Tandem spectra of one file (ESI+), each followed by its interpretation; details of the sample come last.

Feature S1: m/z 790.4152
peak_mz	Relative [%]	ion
120.0801	11	C8H10N+
211.1593	9
217.1346	29	C13H17N2O+
229.1540	71	C11H21N2O3+
230.1099	6
230.1597	15
231.0921	7
233.1283	29	C13H17N2O2+
245.1407	6	C13H17N4O+
246.1333	6
259.1253	6
261.1238	39
262.1212	8	C18H16NO+
270.1547	6
272.1570	6
286.1822	11
287.1786	6
302.1529	9
307.0160	5
326.1657	18
337.2271	8	C22H29N2O+
344.2159	6
350.1727	10
359.1685	5
366.2575	6
383.2253	82
384.2338	27
390.1812	8
408.2020	11
410.2168	6
460.1723	9
471.2038	6
628.3345	10
726.4707	5
744.4133	8	C40H54N7O7+ (loss of CH2O2)
790.4121	100	C41H56N7O9+ (precursor)
-> [M+H]+ of C41H55N7O9; a weak lead is CCC(C)C(NC(=O)C1CCCN1C(=O)CNC(=O)C1CCCN1C(=O)C(Cc1ccccc1)NC(=O)C1CCCN1C(=O)C(N)Cc1ccc(O)cc1)C(=O)O or something close to it. Retention 3.4 min.
Structure candidates for C41H55N7O9 [M+H]+, most likely first: CCC(C)C(NC(=O)C1CCCN1C(=O)CNC(=O)C1CCCN1C(=O)C(Cc1ccccc1)NC(=O)C1CCCN1C(=O)C(N)Cc1ccc(O)cc1)C(=O)O, p=0.65; other, p=0.35

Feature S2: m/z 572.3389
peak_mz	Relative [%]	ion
86.0573	4
114.0509	8
120.0861	9
126.0605	8
169.1314	10
174.0912	5	C11H12NO+
197.1365	15
213.0489	5	C8H9N2O5+
223.1087	9
223.1523	8
230.1121	9	C9H16N3O4+
230.1556	6	C15H20NO+
245.1189	5
247.1365	8	C9H19N4O4+
248.9197	7
257.1310	9	C20H17+
279.1720	5
289.1717	8
294.2098	5	C11H28N5O4+
320.6710	7
321.2382	6
376.2246	27
377.1789	5	C18H25N4O5+
377.2209	7
396.2290	5
428.1249	5
428.2729	8
441.2262	5
459.2356	5	C27H31N4O3+
473.1991	11
473.2738	33	C25H37N4O5+ (loss of C5H9NO)
473.4349	4
474.2788	11
475.5544	5
550.9479	7
572.3411	100	C30H46N5O6+ (precursor)
-> [M+H]+ of C30H45N5O6; a weak lead is CC(C)CC(NC(=O)C(Cc1ccccc1)NC(=O)C1CCCN1C(=O)C1CCCN1C(=O)C(N)C(C)C)C(=O)O or something close to it. Likely class: Polypeptides. A better scan would help confirm this. Retention 3.4 min.
Structure candidates for C30H45N5O6 [M+H]+, most likely first: CC(C)CC(NC(=O)C(Cc1ccccc1)NC(=O)C1CCCN1C(=O)C1CCCN1C(=O)C(N)C(C)C)C(=O)O, p=0.36; CCC(C)C(NC(=O)C(Cc1ccccc1)NC(=O)C1CCCN1C(=O)C1CCCN1C(=O)C(N)C(C)C)C(=O)O (in silico), p=0.03; other, p=0.61

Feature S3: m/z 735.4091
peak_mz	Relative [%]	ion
136.0790	3
185.1629	6
200.1423	2	C14H18N+
211.1389	4	C6H19N4O4+
213.1210	27
213.1603	12	C11H21N2O2+
214.1258	2
217.1330	22	C13H17N2O+
218.1373	3
230.1120	3	C9H16N3O4+
244.0940	2
245.1287	32
246.1311	8
247.1401	2
252.1654	2
261.1230	9	C14H17N2O3+
262.1243	3
263.1418	10	C19H19O+
350.1781	2
358.1959	2
360.1900	57
360.8661	2
361.1941	9
376.2322	4
380.1833	2
388.1891	3
389.1873	2
394.2451	2
408.1957	7
473.2770	3
523.2524	12
524.2605	4	C30H38NO7+
620.3362	5
621.3413	4
622.3447	2
735.4067	100	C39H55N6O8+ (precursor)
-> [M+H]+ of C39H54N6O8; a weak lead is CC(C)CC(N)C(=O)NC(C(=O)NC(Cc1ccc(O)cc1)C(=O)N1CCCC1C(=O)NC(Cc1ccccc1)C(=O)N1CCCC1C(=O)O)C(C)C or something close to it. Likely class: Polypeptides. Retention 3.5 min.
Structure candidates for C39H54N6O8 [M+H]+, most likely first: CC(C)CC(N)C(=O)NC(C(=O)NC(Cc1ccc(O)cc1)C(=O)N1CCCC1C(=O)NC(Cc1ccccc1)C(=O)N1CCCC1C(=O)O)C(C)C, p=0.38; CCC(C)C(NC(=O)C(N)C(C)C)C(=O)NC(Cc1ccc(O)cc1)C(=O)N1CCCC1C(=O)NC(Cc1ccccc1)C(=O)N1CCCC1C(=O)O (in silico), p=0.03; other, p=0.59

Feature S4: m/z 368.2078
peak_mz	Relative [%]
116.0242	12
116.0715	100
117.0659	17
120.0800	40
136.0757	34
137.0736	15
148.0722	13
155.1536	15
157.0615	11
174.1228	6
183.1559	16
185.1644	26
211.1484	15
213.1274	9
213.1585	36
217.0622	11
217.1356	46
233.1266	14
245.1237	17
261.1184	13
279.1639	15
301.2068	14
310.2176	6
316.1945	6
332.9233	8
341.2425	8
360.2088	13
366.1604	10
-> Fragments with one fitting formula: 155.1536 C9H19N2+, 116.0715 C5H10NO2+. Retention 3.5 min.

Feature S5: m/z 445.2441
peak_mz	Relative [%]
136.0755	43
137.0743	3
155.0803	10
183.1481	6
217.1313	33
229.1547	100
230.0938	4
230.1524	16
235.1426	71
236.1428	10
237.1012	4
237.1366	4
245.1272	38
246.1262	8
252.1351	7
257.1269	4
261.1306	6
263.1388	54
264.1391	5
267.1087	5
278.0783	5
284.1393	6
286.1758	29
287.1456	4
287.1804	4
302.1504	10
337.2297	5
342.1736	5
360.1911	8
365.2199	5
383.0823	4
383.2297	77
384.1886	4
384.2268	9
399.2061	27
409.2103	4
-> Candidate ion formulas, none certain: C23H33N4O5+, score 0.10. Retention 3.6 min.

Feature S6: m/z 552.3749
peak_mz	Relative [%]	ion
95.0093	13
133.9674	13
165.1290	23
166.0287	13
183.1488	22	C10H19N2O+
211.1404	51	C6H19N4O4+
213.1053	12
213.1569	21
221.9499	11
226.1156	8
229.1304	16
229.1558	96
245.1147	15
325.2350	10
329.1797	13	C14H25N4O5+
331.0893	12
331.1184	13
342.2021	11	C16H28N3O5+
342.2360	12
351.0948	12
413.1227	10
421.2873	8
423.2919	14	C22H39N4O4+
437.2719	10	C22H37N4O5+
443.2947	8
460.1353	9
464.1229	8
469.0108	20
471.4878	16
481.0666	8
494.3330	13	C25H44N5O5+ (loss of C3H6O)
499.1640	11
508.9876	26
514.9807	9
527.2075	12
552.3749	100	C28H50N5O6+ (precursor)
-> Best ion formula, uncertain: C28H50N5O6+. A better scan would help confirm this. Retention 3.6 min.
Structure candidates for C28H49N5O6 [M+H]+, most likely first: CCC(C)C(N)C(=O)N1CCCC1C(=O)NC(C(=O)N1CCCC1C(=O)NC(C(=O)O)C(C)CC)C(C)CC (in silico), p=0.12; other, p=0.88

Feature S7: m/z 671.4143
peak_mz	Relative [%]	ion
197.1343	4
199.1321	3
214.0815	5	C8H12N3O4+
217.1317	21	C13H17N2O+
244.1405	4
245.1178	9
246.1225	5	C13H16N3O2+
252.0974	5	C11H14N3O4+
258.9689	4
270.1497	4
279.1714	7
297.1579	6
298.1840	6
341.1945	6
342.1860	8
360.1959	6	C24H26NO2+
376.2202	10
377.2249	6
390.1956	5	C15H28N5O7+
394.1456	5
397.0077	4
400.7636	4
421.1039	4
427.2447	3
449.2423	4
449.7414	3
470.8769	5
473.2198	9
473.2767	100	C25H37N4O5+
474.1403	4
474.2805	35
496.2787	4
555.3323	4
595.7747	4
599.2464	3
671.4097	76	C35H55N6O7+ (precursor)
-> [M+H]+ of C35H54N6O7; a weak lead is CC(C)CC(NC(=O)C(Cc1ccccc1)NC(=O)C1CCCN1C(=O)C1CCCN1C(=O)C(NC(=O)C(N)C(C)C)C(C)C)C(=O)O or something close to it. Likely class: Polypeptides. A better scan would help confirm this. Retention 3.7 min.
Structure candidates for C35H54N6O7 [M+H]+, most likely first: CC(C)CC(NC(=O)C(Cc1ccccc1)NC(=O)C1CCCN1C(=O)C1CCCN1C(=O)C(NC(=O)C(N)C(C)C)C(C)C)C(=O)O, p=0.52; CCC(C)C(NC(=O)C(Cc1ccccc1)NC(=O)C1CCCN1C(=O)C1CCCN1C(=O)C(NC(=O)C(N)C(C)C)C(C)C)C(=O)O (in silico), p=0.04; other, p=0.44

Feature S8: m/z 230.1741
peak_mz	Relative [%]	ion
118.9170	8
195.1422	19
203.1110	7
212.1635	100	C12H22NO2+ (loss of H2O)
213.1674	9
230.1710	33
-> Likely formula C12H23NO3 ([M+H]+, ion C12H24NO3+). Retention 3.7 min.

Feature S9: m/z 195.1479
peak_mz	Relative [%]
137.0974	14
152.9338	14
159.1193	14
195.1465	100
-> Best ion formula, uncertain: C11H19N2O+. A better scan would help confirm this. Retention 3.8 min.

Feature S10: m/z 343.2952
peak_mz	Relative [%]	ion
158.9315	5
240.2307	100	C15H30NO+
241.2308	15
242.2350	2
305.2259	4
320.0950	4
343.2991	17
-> Best ion formula, uncertain: C19H39N2O3+. Retention 4.6 min.

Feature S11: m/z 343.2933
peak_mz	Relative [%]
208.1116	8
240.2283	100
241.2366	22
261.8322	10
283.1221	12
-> Best ion formula, uncertain: C19H39N2O3+. Some main peaks are unassigned, so the spectrum may be mixed. Retention 4.6 min.

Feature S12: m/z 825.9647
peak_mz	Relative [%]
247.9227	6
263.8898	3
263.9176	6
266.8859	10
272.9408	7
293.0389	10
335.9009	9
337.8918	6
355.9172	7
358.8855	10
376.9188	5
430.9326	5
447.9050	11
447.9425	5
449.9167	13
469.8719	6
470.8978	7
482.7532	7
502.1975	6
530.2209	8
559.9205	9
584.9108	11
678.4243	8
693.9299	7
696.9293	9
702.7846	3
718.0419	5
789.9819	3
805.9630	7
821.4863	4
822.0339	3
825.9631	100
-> Mass differences fit HF to 805.9630, HCl to 789.9819. Retention 4.7 min.

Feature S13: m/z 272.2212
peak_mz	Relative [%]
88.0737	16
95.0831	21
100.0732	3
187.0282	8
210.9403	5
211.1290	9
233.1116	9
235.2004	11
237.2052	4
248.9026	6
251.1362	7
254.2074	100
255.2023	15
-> Best ion formula, uncertain: C15H30NO3+. Retention 4.7 min.

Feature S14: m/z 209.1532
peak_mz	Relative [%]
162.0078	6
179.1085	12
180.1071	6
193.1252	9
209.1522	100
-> Best ion formula, uncertain: C13H21O2+. This spectrum alone may not be enough to confirm it. Retention 4.8 min.

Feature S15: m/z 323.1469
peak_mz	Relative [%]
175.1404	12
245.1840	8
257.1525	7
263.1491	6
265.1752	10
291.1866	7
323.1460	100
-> Best ion formula, uncertain: C15H24NaO6+. A better scan would help confirm this. Retention 4.9 min.

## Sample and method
Organism or sample type: Staphylococcus aureus
Mass spectrometer: maXis
Sample: extract: ethyl acetate/methanol 50/50, SPE Oasis HLB; material: bacterial isolate extract; clinical group: atopic dermatitis
Project: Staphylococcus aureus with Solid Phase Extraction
